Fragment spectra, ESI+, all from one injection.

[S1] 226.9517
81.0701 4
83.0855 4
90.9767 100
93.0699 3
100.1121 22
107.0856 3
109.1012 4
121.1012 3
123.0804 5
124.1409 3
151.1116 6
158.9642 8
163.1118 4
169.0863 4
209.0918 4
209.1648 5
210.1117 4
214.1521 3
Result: Likely salt cluster ion: C3H3O6Na4+. (p = 0.97). RT = 3.5 min

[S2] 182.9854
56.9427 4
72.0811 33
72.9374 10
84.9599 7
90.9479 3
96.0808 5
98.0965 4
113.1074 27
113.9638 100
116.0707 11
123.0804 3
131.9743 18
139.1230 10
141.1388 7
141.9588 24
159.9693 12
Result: Likely inorganic or metal-containing ion. (p = 0.80). RT = 3.5 min

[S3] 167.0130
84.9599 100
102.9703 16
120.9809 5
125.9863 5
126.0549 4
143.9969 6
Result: Likely inorganic or metal-containing ion. (p = 0.80). RT = 3.6 min

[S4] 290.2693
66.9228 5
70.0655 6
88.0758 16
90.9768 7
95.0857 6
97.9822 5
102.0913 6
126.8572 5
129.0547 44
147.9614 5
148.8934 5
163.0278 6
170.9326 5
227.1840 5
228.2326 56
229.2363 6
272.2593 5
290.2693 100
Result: Tentatively 2-[decyl-[2-(2-hydroxyethoxy)ethyl]amino]ethanol, CCCCCCCCCCN(CCO)CCOCCO or a related isomer (C16H35NO3, [M+H]+). (p = 0.61). RT = 3.6 min.
Peak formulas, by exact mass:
70.0655: C4H8N+
88.0758: C4H10NO+
95.0857: C7H11+ (loss of C9H25NO3)
102.0913: C5H12NO+ (loss of C11H24O2)
228.2326: C14H30NO+ (loss of C2H6O2)
272.2593: C16H34NO2+ (loss of H2O)
290.2693: C16H36NO3+ precursor
Ranked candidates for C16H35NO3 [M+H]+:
0.61 2-[decyl-[2-(2-hydroxyethoxy)ethyl]amino]ethanol, CCCCCCCCCCN(CCO)CCOCCO
0.39 not listed

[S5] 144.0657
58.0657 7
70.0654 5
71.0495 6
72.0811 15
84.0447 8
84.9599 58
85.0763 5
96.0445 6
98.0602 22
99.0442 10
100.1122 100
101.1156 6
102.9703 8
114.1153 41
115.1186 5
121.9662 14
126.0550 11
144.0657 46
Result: Ion formula C6H10NO3+; adduct and structure open. This ion alone may not settle the call. Some main peaks are unassigned, so the spectrum may be mixed. RT = 3.6 min

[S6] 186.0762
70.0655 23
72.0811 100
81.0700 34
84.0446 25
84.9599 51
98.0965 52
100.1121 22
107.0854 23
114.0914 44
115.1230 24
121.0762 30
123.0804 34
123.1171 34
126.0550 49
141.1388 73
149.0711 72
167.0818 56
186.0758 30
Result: Best ion formula, uncertain: C8H12NO4+. RT = 3.7 min

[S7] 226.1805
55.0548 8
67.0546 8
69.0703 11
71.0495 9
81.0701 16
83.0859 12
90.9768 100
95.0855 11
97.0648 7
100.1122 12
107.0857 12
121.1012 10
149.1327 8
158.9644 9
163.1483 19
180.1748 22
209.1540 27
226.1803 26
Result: Best ion formula, uncertain: C13H24NO2+. (p = 0.88). RT = 3.7 min.
Peak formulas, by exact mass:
55.0548: C4H7+ (loss of C9H17NO2)
67.0546: C5H7+ (loss of C8H17NO2)
69.0703: C5H9+ (loss of C8H15NO2)
71.0495: C4H7O+ (loss of C9H17NO)
81.0701: C6H9+ (loss of C7H15NO2)
83.0859: C6H11+ (loss of C7H13NO2)
95.0855: C7H11+ (loss of C6H13NO2)
97.0648: C6H9O+ (loss of C7H15NO)
100.1122: C6H14N+ (loss of C7H10O2)
107.0857: C8H11+ (loss of C5H13NO2)
121.1012: C9H13+ (loss of C4H11NO2)
149.1327: C11H17+ (loss of C2H7NO2)
163.1483: C12H19+ (loss of CH5NO2)
180.1748: C12H22N+ (loss of CH2O2)
209.1540: C13H21O2+ (loss of NH3)
226.1803: C13H24NO2+ precursor

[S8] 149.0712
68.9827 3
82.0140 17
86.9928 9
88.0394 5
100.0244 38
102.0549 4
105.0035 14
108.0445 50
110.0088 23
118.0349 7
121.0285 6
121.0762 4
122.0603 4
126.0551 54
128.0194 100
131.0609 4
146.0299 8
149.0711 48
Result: Ion formula C8H9N2O+; adduct and structure open. This scan alone may not settle the call. Some main peaks are unassigned, so the spectrum may be mixed. RT = 3.7 min

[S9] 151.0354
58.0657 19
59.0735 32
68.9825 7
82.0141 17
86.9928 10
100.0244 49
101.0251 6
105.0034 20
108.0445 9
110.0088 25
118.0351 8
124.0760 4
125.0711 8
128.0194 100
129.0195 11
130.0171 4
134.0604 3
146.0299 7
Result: Likely magnesium adduct ion: MgC5H7N2O2+. This scan alone may not settle the call. (p = 0.77). RT = 3.7 min

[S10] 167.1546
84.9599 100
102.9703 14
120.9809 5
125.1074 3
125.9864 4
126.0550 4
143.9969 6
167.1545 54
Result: Best ion formula, uncertain: C10H19N2+. This ion alone may not settle the call. Some main peaks are unassigned, so the spectrum may be mixed. RT = 3.7 min

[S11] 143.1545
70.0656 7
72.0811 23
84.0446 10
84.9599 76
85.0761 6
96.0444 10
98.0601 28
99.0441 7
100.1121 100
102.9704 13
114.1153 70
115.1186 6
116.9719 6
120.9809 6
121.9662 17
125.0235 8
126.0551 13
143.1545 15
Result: Likely formula C8H18N2 ([M+H]+, ion C8H19N2+). (p = 0.81). RT = 3.7 min.
Peak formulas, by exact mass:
70.0656: C4H8N+ (loss of C4H11N)
72.0811: C4H10N+ (loss of C4H9N)
85.0761: C4H9N2+ (loss of C4H10)
100.1121: C6H14N+ (loss of C2H5N)
143.1545: C8H19N2+ precursor

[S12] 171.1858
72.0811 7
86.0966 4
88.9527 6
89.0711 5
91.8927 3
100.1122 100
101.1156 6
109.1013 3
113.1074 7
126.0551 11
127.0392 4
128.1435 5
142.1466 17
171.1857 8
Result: Likely formula C10H22N2 ([M+H]+, ion C10H23N2+). (p = 0.89). RT = 3.8 min.
Peak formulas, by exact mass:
72.0811: C4H10N+ (loss of C6H13N)
100.1122: C6H14N+ (loss of C4H9N)
113.1074: C6H13N2+ (loss of C4H10)
128.1435: C8H18N+ (loss of C2H5N)
171.1857: C10H23N2+ precursor

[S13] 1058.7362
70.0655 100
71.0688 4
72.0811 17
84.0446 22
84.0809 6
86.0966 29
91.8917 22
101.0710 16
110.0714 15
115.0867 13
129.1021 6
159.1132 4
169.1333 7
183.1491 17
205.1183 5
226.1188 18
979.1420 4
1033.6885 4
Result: By mass alone: 169.1333 C9H17N2O+, 129.1021 C6H13N2O+, 115.0867 C5H11N2O+, 110.0714 C5H8N3+, 101.0710 C4H9N2O+, 86.0966 C5H12N+, 84.0809 C5H10N+, 84.0446 C4H6NO+, 72.0811 C4H10N+, 70.0655 C4H8N+. RT = 3.8 min

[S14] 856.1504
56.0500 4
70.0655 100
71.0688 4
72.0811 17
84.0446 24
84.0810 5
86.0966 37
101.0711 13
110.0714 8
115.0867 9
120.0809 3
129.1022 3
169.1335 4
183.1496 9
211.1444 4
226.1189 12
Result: By mass alone: 115.0867 C5H11N2O+, 110.0714 C5H8N3+, 101.0711 C4H9N2O+, 86.0966 C5H12N+, 84.0446 C4H6NO+, 72.0811 C4H10N+, 70.0655 C4H8N+. RT = 3.8 min

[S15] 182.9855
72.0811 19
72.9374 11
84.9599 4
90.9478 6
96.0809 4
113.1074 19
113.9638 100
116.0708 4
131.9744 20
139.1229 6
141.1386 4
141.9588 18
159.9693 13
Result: Likely inorganic or metal-containing ion. (p = 0.80). RT = 4.0 min

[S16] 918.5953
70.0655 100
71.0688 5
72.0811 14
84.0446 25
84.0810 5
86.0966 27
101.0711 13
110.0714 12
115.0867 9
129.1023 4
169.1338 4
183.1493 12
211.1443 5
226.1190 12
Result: By mass alone: 115.0867 C5H11N2O+, 110.0714 C5H8N3+, 101.0711 C4H9N2O+, 86.0966 C5H12N+, 84.0446 C4H6NO+, 72.0811 C4H10N+, 70.0655 C4H8N+. RT = 4.0 min

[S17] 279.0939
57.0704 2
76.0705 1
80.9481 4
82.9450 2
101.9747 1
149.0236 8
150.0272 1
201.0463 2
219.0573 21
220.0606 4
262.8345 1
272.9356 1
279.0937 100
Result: Best ion formula, uncertain: C18H16OP+. RT = 4.0 min

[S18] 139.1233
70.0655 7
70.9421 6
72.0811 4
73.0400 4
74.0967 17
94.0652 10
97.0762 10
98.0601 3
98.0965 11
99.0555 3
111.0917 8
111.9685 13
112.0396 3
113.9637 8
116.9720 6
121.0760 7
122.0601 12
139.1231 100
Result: Best ion formula, uncertain: C8H15N2+. RT = 4.0 min

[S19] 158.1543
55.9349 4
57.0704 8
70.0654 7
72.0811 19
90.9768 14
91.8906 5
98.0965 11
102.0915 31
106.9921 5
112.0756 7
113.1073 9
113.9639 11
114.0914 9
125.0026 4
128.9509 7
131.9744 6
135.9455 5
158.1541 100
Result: Likely formula C9H19NO ([M+H]+, ion C9H20NO+). (p = 0.87). RT = 4.0 min.
Peak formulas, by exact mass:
57.0704: C4H9+ (loss of C5H11NO)
70.0654: C4H8N+ (loss of C5H12O)
72.0811: C4H10N+ (loss of C5H10O)
98.0965: C6H12N+ (loss of C3H8O)
102.0915: C5H12NO+ (loss of C4H8)
114.0914: C6H12NO+ (loss of C3H8)
158.1541: C9H20NO+ precursor
Ranked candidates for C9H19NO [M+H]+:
0.11 N-(2-methylpropyl)pentanamide, CCCCC(=O)NCC(C)C
0.08 3-methyl-N-(2-methylpropyl)butanamide, CC(C)CNC(=O)CC(C)C
0.04 N,N-dibutylformamide, CCCCN(C=O)CCCC
0.77 not listed

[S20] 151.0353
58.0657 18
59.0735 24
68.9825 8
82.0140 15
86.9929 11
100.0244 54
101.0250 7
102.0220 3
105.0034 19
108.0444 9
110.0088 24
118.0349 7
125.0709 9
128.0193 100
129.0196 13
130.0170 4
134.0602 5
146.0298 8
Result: Likely magnesium adduct ion: MgC5H7N2O2+. This scan alone may not settle the call. (p = 0.77). RT = 4.0 min

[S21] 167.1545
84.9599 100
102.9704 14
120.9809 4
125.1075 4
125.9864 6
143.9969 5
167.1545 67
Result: Best ion formula, uncertain: C10H19N2+. This ion alone may not settle the call. Some main peaks are unassigned, so the spectrum may be mixed. RT = 4.1 min

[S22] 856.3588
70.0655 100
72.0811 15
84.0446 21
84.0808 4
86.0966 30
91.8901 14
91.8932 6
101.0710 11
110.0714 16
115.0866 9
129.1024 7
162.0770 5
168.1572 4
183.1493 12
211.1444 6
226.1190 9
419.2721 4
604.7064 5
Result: By mass alone: 129.1024 C6H13N2O+, 115.0866 C5H11N2O+, 110.0714 C5H8N3+, 101.0710 C4H9N2O+, 86.0966 C5H12N+, 84.0446 C4H6NO+, 72.0811 C4H10N+, 70.0655 C4H8N+. RT = 4.1 min

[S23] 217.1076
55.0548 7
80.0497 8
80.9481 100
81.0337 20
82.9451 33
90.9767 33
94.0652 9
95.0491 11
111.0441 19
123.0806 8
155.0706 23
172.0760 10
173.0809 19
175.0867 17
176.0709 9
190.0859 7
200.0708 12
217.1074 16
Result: Best ion formula, uncertain: C10H17O5+. The call may need more than this one scan. Some main peaks are unassigned, so the spectrum may be mixed. RT = 4.1 min

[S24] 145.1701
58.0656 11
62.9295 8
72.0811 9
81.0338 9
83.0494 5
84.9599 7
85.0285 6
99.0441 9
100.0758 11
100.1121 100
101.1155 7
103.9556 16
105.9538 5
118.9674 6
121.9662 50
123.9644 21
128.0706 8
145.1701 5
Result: Likely formula C8H20N2 ([M+H]+, ion C8H21N2+). (p = 0.89). RT = 4.1 min.
Peak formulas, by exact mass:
58.0656: C3H8N+ (loss of C5H13N)
72.0811: C4H10N+ (loss of C4H11N)
100.1121: C6H14N+ (loss of C2H7N)
145.1701: C8H21N2+ precursor
Ranked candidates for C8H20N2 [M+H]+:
0.32 N,N'-diethylbutane-1,4-diamine, CCNCCCCNCC
0.68 not listed

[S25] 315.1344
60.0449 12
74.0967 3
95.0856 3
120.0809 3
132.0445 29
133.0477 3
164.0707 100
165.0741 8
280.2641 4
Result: [M+H]+ of C17H18N2O4, probably COC(=O)Nc1ccc(Cc2ccc(NC(=O)OC)cc2)cc1. (p = 0.73). RT = 4.2 min.
Peak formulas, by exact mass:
60.0449: C2H6NO+
132.0445: C8H6NO+ (loss of C9H13NO3)
164.0707: C9H10NO2+ (*Cc1ccc(NC(=O)OC)cc1)
Ranked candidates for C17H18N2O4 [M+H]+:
0.73 COC(=O)Nc1ccc(Cc2ccc(NC(=O)OC)cc2)cc1
0.27 not listed

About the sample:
Organism or sample type: Homo sapiens
Mass spectrometer: Q Exactive
Study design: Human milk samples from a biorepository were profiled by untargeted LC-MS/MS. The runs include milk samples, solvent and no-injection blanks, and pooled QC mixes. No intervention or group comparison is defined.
This injection: material: human milk
